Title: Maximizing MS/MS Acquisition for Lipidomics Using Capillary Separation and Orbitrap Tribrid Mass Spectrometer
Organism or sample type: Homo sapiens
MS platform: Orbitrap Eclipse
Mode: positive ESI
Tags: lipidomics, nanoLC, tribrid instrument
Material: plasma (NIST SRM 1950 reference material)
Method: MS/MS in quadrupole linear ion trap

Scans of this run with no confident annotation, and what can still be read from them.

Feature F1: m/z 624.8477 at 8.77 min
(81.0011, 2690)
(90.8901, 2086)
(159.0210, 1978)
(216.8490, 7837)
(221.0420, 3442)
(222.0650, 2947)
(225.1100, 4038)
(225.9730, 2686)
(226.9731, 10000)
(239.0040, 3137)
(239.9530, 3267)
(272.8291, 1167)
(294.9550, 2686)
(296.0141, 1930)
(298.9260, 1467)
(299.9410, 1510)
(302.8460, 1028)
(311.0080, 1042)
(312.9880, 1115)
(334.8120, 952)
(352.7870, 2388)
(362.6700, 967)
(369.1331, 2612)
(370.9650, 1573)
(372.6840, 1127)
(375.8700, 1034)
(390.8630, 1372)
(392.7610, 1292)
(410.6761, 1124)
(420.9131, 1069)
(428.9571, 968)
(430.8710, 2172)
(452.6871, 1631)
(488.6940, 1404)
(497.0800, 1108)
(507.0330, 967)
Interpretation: Likely inorganic or metal-containing ion. Estimated probability 0.65.

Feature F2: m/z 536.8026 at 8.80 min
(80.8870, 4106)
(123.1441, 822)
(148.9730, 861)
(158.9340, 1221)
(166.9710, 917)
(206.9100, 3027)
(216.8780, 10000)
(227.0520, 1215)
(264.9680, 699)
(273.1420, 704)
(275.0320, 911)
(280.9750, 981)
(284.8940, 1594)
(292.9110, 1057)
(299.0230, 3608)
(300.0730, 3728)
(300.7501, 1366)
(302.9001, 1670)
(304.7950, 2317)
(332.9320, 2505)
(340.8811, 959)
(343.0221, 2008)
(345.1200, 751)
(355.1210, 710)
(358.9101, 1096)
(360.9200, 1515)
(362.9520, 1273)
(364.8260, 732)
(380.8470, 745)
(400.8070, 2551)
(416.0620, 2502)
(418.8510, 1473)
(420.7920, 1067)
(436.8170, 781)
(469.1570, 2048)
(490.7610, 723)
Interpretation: Likely inorganic or metal-containing ion. Estimated probability 0.65.

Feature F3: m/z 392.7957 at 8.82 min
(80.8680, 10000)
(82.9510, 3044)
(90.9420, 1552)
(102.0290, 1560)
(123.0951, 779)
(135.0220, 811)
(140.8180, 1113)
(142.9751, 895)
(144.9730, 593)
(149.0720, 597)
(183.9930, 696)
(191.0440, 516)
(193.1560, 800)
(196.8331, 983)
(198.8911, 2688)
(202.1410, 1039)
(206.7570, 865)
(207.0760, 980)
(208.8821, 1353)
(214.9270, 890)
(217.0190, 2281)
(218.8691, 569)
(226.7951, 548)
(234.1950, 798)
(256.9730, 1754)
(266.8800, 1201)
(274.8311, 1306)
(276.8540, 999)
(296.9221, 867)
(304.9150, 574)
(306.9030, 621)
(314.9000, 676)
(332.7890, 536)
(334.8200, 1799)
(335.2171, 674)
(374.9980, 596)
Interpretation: Likely inorganic or metal-containing ion. Estimated probability 0.65.

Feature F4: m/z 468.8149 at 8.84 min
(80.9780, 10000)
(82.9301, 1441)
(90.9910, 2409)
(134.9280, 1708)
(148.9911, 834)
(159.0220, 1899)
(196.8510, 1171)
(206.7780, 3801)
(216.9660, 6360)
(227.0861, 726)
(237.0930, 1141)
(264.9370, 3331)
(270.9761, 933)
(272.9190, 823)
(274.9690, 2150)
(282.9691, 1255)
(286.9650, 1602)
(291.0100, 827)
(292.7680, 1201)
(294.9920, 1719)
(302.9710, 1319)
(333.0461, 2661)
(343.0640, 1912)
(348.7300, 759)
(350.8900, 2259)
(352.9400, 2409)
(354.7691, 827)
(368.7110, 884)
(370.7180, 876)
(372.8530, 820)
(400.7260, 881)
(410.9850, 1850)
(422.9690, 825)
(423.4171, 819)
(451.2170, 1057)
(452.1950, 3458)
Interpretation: Likely inorganic or metal-containing ion. Estimated probability 0.65.

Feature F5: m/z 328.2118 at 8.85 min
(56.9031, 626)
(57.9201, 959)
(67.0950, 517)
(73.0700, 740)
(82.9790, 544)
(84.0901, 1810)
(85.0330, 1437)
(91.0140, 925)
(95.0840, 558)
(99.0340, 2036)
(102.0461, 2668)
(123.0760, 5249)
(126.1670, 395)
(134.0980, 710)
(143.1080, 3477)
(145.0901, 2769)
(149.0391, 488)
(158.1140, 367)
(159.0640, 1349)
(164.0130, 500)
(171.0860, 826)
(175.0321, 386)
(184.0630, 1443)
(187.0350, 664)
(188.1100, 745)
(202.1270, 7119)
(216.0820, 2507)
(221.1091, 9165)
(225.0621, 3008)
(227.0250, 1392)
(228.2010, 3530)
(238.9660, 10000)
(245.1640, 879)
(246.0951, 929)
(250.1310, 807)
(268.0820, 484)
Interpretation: Tentative composition C17H30NO5+. Some main peaks are unassigned, so the spectrum may be mixed.

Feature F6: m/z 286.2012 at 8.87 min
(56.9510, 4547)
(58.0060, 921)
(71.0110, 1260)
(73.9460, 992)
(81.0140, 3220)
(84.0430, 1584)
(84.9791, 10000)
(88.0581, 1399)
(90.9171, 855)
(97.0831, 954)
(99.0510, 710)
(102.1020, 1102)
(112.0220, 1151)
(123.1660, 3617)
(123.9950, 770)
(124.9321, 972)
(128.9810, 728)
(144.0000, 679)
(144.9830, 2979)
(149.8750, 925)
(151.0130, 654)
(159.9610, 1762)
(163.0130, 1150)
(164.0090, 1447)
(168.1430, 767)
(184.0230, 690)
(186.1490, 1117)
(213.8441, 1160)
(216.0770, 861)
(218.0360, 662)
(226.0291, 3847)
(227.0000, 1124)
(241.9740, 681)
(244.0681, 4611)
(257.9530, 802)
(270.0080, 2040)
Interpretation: Tentative composition C15H28NO4+. Some main peaks are unassigned, so the spectrum may be mixed.

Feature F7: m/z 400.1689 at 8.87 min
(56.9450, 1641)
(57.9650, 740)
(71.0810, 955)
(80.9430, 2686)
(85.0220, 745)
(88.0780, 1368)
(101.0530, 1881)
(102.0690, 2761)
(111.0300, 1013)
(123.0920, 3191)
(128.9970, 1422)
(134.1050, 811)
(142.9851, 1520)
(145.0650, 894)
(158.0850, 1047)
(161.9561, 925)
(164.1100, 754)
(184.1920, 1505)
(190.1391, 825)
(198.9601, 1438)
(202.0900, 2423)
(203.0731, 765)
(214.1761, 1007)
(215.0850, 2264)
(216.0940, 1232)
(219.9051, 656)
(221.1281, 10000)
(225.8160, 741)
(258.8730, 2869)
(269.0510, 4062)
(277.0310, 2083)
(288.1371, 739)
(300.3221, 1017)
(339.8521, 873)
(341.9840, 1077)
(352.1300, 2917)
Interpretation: Tentative composition C21H26N3O3S+.

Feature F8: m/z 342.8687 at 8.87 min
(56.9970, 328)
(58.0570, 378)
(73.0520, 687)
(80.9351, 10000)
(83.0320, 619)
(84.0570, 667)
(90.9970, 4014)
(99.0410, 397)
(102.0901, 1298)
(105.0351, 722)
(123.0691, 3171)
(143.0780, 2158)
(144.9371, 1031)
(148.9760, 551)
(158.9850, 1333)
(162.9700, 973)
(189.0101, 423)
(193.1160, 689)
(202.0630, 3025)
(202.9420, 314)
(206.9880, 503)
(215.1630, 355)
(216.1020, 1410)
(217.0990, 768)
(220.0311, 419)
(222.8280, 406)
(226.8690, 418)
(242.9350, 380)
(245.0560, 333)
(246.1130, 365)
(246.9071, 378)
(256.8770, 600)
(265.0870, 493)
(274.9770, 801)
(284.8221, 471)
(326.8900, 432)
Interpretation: Likely salt cluster ion: C3H3O6Cl2Na6+. This scan alone may not settle the call. Estimated probability 0.93.
